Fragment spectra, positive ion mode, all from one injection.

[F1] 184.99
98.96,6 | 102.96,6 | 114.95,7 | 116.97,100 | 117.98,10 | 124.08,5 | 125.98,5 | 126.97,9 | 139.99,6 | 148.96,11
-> Reads as inorganic or metal-containing ion. A better scan would help confirm this. Eluted at 6.1 min.

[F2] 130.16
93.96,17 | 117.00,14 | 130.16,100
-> Ion formula probably C8H20N+. A better scan would help confirm this. Eluted at 6.4 min.

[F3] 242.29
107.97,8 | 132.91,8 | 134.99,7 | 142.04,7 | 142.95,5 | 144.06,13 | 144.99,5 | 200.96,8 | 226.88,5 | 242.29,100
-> Ion formula probably C16H36N+. A better scan would help confirm this. Eluted at 6.5 min.

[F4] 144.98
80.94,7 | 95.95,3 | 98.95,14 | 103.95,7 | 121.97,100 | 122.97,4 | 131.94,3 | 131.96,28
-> Likely chromium adduct ion: CrC2H7NO3+. A better scan would help confirm this. Eluted at 6.5 min.

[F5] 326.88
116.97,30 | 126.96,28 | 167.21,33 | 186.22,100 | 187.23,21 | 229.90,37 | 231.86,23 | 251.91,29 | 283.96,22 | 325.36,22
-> Likely salt cluster ion: C2H6O6Cl2Na4K+. A better scan would help confirm this. Eluted at 6.8 min.

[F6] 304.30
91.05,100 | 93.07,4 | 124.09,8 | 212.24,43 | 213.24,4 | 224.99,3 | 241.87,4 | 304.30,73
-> [M]+ of C21H38N; a weak lead is Benzododecinium, CCCCCCCCCCCC[N+](C)(C)Cc1ccccc1 or something close to it. Likely class: Benzene and substituted derivatives. Eluted at 6.8 min.
Chance of each structure for C21H38N [M]+: 63% Benzododecinium, CCCCCCCCCCCC[N+](C)(C)Cc1ccccc1; 37% other

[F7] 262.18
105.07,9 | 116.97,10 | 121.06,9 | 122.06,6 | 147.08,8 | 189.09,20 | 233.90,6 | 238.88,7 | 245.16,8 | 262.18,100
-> Ion formula probably C16H24NO2+. Eluted at 6.8 min.

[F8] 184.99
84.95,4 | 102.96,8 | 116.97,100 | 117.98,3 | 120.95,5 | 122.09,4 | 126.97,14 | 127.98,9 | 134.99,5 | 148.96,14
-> Reads as inorganic or metal-containing ion. A better scan would help confirm this. Eluted at 6.9 min.

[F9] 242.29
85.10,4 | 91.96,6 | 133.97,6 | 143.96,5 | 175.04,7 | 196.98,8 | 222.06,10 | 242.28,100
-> Ion formula probably C16H36N+. A better scan would help confirm this. Eluted at 7.0 min.

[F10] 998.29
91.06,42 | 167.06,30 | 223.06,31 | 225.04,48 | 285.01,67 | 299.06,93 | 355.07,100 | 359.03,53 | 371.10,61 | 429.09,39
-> Reads as siloxane background ion. Eluted at 7.1 min.

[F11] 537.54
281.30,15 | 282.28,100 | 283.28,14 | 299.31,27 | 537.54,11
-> [M+H]+ of C34H68N2O2; a weak lead is N-[2-(hexadecanoylamino)ethyl]hexadecanamide, CCCCCCCCCCCCCCCC(=O)NCCNC(=O)CCCCCCCCCCCCCCC or something close to it. Likely class: Fatty Acyls. Eluted at 7.2 min.
Chance of each structure for C34H68N2O2 [M+H]+: 68% N-[2-(hexadecanoylamino)ethyl]hexadecanamide, CCCCCCCCCCCCCCCC(=O)NCCNC(=O)CCCCCCCCCCCCCCC; 32% other

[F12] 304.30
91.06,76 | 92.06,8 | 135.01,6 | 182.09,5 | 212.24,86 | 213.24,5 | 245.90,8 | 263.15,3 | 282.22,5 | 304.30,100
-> [M]+ of C21H38N; a weak lead is Benzododecinium, CCCCCCCCCCCC[N+](C)(C)Cc1ccccc1 or something close to it. Likely class: Benzene and substituted derivatives. Eluted at 7.3 min.
Chance of each structure for C21H38N [M]+: 63% Benzododecinium, CCCCCCCCCCCC[N+](C)(C)Cc1ccccc1; 37% other

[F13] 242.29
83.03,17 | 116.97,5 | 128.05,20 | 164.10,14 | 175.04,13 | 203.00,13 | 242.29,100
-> Ion formula probably C16H36N+. A better scan would help confirm this. Eluted at 7.5 min.

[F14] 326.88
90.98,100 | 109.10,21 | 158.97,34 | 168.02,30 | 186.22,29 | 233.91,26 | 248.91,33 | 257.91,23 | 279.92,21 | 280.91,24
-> Reads as inorganic or metal-containing ion. A better scan would help confirm this. Eluted at 7.6 min.

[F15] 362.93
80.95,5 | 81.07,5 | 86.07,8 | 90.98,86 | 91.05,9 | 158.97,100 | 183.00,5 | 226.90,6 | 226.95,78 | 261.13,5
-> Reads as inorganic or metal-containing ion. Eluted at 7.7 min.

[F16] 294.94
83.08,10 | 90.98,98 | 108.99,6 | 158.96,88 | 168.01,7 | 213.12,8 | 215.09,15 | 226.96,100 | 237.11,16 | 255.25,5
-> Likely salt cluster ion: C4O4F6Na3+. Eluted at 7.7 min.

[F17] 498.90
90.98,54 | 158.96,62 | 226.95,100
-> Likely salt cluster ion: C7H3O10F6Na6+. Eluted at 7.7 min.

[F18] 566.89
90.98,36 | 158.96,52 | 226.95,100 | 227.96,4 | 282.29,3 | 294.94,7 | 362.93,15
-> Reads as inorganic or metal-containing ion. Eluted at 7.7 min.

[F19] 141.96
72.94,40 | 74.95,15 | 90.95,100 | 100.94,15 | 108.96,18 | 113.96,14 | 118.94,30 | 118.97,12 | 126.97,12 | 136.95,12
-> Reads as inorganic or metal-containing ion. Eluted at 7.9 min.

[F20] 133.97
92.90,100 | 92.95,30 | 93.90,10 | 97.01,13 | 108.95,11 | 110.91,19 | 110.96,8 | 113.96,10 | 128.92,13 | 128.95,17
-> Reads as inorganic or metal-containing ion. A better scan would help confirm this. Eluted at 7.9 min.

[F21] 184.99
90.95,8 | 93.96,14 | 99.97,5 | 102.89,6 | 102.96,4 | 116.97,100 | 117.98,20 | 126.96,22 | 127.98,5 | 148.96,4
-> Reads as inorganic or metal-containing ion. Eluted at 7.9 min.

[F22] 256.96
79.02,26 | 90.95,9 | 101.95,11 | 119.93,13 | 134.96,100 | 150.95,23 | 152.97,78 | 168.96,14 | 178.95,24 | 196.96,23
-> Reads as inorganic or metal-containing ion. Eluted at 7.9 min.

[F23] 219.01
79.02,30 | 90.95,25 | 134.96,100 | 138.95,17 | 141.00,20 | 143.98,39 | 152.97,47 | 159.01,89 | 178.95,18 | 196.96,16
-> Reads as inorganic or metal-containing ion. Eluted at 8.0 min.

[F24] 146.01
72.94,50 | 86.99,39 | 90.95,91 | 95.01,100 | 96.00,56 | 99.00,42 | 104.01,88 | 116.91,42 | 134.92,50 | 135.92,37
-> Reads as inorganic or metal-containing ion. A better scan would help confirm this. Eluted at 8.0 min.

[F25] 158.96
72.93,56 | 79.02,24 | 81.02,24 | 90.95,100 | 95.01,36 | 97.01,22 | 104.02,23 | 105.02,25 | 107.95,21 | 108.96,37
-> Reads as inorganic or metal-containing ion. A better scan would help confirm this. Eluted at 8.1 min.

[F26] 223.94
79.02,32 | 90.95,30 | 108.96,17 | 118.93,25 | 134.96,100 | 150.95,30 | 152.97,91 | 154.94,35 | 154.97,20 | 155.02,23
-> Reads as inorganic or metal-containing ion. Eluted at 8.1 min.

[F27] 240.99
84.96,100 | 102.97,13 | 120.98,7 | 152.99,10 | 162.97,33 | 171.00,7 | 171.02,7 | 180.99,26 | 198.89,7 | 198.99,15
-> Reads as inorganic or metal-containing ion. Eluted at 8.2 min.

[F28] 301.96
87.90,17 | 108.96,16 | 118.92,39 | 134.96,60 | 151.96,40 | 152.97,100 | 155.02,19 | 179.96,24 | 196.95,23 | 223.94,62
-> Reads as inorganic or metal-containing ion. A better scan would help confirm this. Eluted at 8.3 min.

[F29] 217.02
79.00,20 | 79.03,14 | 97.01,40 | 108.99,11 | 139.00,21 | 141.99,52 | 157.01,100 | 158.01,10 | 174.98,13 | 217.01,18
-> Ion formula probably C6H10NaO5S+. The call may need more than this one scan. Eluted at 8.4 min.

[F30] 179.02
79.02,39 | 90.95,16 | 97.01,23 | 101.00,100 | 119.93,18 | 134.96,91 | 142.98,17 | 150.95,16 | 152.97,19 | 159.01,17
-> Ion formula C4H12NaO2S2+; adduct and structure open. Another ion of the same compound would help confirm this. Eluted at 8.4 min.

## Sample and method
Mass spectrometer: Maxis II HD Bruker q-TOF
Run type: blank
Title: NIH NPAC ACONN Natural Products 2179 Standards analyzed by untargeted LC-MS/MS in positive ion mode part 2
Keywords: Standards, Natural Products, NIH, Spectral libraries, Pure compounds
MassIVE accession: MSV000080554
